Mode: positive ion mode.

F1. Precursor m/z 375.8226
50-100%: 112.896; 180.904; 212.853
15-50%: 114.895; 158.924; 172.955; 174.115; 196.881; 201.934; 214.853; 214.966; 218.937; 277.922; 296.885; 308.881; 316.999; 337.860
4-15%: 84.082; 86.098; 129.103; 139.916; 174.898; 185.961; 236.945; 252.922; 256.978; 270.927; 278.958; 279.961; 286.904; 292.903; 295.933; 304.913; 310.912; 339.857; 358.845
Low-mass fragments fit 129.103 C6H13N2O+, 86.098 C5H12N+, 84.082 C5H10N+. Formula: undetermined. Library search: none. It comes off at 22 s.

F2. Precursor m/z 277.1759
50-100%: 174.112 [C8H16NO3+ (loss of C4H9NO2)]; 277.175 [C12H25N2O5+ (precursor)]
15-50%: 98.985; 100.076 [C5H10NO+ (loss of C7H15NO4)]; 130.086 [C6H12NO2+ (loss of C6H13NO3)]; 180.905; 236.941; 254.951
4-15%: 84.045 [C4H6NO+ (loss of C8H19NO4)]; 84.081 [C5H10N+ (loss of C7H15NO5)]; 85.029 [C4H5O2+ (loss of C8H20N2O3)]; 88.040 [C3H6NO2+ (loss of C9H19NO3)]; 104.107 [C5H14NO+ (loss of C7H11NO4)]; 109.030; 110.072; 112.076 [C6H10NO+ (loss of C6H15NO4)]; 114.092 [C6H12NO+ (loss of C6H13NO4)]; 129.104; 130.050 [C5H8NO3+ (loss of C7H17NO2)]; 144.102 [C7H14NO2+ (loss of C5H11NO3)]; 145.105; 158.922; 172.955; 175.116; 190.963; 219.018; 245.040; 255.952
0-4%: 132.104; 145.051; 148.062; 154.944; 200.088; 252.922; 254.926; 273.036
Tentative composition C12H25N2O5+. This ion alone may not settle the call. Confidence 0.51. It comes off at 23 s.

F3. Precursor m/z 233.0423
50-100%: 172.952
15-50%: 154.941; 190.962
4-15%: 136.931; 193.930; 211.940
Likely inorganic or metal-containing ion. Confidence 0.80. It comes off at 22 s.

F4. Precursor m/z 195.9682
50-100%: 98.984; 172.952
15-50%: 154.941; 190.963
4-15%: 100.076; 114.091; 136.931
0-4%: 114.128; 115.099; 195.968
Likely inorganic or metal-containing ion. Confidence 0.80. It comes off at 23 s.

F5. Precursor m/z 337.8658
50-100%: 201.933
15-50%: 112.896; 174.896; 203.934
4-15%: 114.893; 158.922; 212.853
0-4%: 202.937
Likely inorganic or metal-containing ion. Confidence 0.80. It comes off at 22 s.

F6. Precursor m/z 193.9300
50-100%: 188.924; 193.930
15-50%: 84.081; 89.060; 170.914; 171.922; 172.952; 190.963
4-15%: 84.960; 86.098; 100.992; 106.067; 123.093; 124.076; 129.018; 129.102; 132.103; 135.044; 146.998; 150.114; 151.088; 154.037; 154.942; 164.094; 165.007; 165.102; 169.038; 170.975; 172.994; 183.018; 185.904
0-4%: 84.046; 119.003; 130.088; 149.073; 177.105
Reads as iron adduct ion (FeC3H5NO3Cl+). Confidence 0.96. It comes off at 25 s.

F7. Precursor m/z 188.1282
50-100%: 188.128 [C9H18NO3+ (precursor)]
15-50%: 84.081 [C5H10N+ (loss of C4H8O3)]; 100.076 [C5H10NO+ (loss of C4H8O2)]; 114.091 [C6H12NO+ (loss of C3H6O2)]; 118.086 [C5H12NO2+ (loss of C4H6O)]; 171.057
4-15%: 84.045 [C4H6NO+ (loss of C5H12O2)]; 85.029 [C4H5O2+ (loss of C5H13NO)]; 86.097 [C5H12N+ (loss of C4H6O3)]; 88.022; 99.045 [C5H7O2+ (loss of C4H11NO)]; 100.991; 110.073; 119.002; 120.081 [C8H10N+ (loss of CH8O3)]; 126.091 [C7H12NO+ (loss of C2H6O2)]; 128.072; 128.952; 129.018; 130.050 [C5H8NO3+ (loss of C4H10)]; 130.086 [C6H12NO2+ (loss of C3H6O)]; 143.118; 146.961; 161.961; 165.009; 169.035; 172.058; 183.018
0-4%: 87.046; 102.056; 115.966; 129.104; 145.051; 145.078; 155.072; 179.974
Likely formula C9H17NO3 ([M+H]+, ion C9H18NO3+). A better scan would help confirm this. Confidence 0.72. It comes off at 25 s.

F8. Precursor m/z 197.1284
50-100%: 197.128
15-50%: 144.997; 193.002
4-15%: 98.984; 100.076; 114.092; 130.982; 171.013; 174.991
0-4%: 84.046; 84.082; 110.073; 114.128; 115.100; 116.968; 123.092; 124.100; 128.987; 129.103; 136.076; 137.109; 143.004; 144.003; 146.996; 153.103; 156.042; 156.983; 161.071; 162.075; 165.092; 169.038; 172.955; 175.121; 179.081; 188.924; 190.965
Composition C10H17N2O2+; not identified further. A better scan would help confirm this. It comes off at 26 s.

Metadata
Organism or sample type: Homo sapiens
Mass spectrometer: Q Exactive
Preparation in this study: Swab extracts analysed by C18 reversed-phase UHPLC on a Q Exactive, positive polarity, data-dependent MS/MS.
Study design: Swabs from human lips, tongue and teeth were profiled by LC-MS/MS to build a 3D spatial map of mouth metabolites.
Method: C18 RP-UHPLC, Q Exactive, positive mode
Material: mouth swab
Dataset: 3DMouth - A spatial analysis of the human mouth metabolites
Tags: Human, Swab, Mouth, Teeth
Accession: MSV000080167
